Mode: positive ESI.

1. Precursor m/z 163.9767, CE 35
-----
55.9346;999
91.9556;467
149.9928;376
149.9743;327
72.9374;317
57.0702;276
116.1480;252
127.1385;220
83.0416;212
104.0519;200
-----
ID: Reads as inorganic or metal-containing ion. (p = 0.80). RT 1.8 min.

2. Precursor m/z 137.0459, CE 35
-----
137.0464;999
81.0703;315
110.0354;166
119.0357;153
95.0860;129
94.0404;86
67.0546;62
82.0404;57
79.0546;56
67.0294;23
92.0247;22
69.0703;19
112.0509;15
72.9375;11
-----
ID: Tentatively Hypoxanthine, Oc1ncnc2nc[nH]c12 (C5H4N4O, [M+H]+). RT 1.8 min.

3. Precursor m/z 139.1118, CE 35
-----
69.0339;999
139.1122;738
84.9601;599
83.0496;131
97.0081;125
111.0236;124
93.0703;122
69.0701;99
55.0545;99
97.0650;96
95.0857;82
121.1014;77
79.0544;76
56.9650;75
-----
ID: C9H15O+; most likely C9H14O as [M+H]+. No structure assigned. Likely class: Organooxygen compounds. (p = 0.84). RT 1.8 min.
Fragment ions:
55.0545 C4H7+
69.0339 C4H5O+
69.0701 C5H9+
79.0544 C6H7+
83.0496 C5H7O+
93.0703 C7H9+
95.0857 C7H11+
97.0650 C6H9O+
121.1014 C9H13+
139.1122 precursor
Ranked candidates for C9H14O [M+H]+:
Isophorone, CC1=CC(=O)CC(C)(C)C1 (0.49)
3,4,5-trimethylcyclohex-2-en-1-one, CC1=CC(=O)CC(C)C1C (0.09)
3,5-dimethylcyclohept-2-en-1-one, CC1=CC(=O)CCC(C)C1 (0.05)
5-ethyl-3-methylcyclohex-2-en-1-one, CCC1CC(=O)C=C(C)C1 (0.05)
not listed (0.32)

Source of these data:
Species: Vibrio cholerae
Acquired on: Thermo Fusion Orbitrap
This injection: strain: N16961 background; method: rp pos; material: bacterial cells; factor: mutanat; sample source: Bacterial origin
Dataset: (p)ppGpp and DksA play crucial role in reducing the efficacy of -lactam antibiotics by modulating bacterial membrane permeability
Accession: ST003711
